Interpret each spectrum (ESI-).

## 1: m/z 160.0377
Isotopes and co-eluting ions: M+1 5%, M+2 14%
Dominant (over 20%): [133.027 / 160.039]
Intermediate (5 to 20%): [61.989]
Tentative composition C5H2N7-. Retention 652 s. CE 33.

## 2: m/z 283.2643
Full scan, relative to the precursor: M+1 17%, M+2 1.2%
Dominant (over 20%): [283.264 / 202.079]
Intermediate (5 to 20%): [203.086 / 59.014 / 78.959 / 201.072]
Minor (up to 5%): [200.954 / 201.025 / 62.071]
C18H35O2-; most likely C18H36O2 as [M-H]-. No structure assigned. Retention 654 s. CE 33.

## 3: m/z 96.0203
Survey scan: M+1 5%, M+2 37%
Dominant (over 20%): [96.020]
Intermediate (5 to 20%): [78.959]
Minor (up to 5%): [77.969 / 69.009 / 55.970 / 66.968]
Reads as inorganic or metal-containing ion. Retention 654 s. CE 33.

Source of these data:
MS platform: Thermo Orbitrap Exploris 120
Run type: pooled QC
This injection: material: Colon; chromatography: HILIC; ACQUITY UPLC BEH Amide (150 x 2.1 mm, 1.7 μm)
Data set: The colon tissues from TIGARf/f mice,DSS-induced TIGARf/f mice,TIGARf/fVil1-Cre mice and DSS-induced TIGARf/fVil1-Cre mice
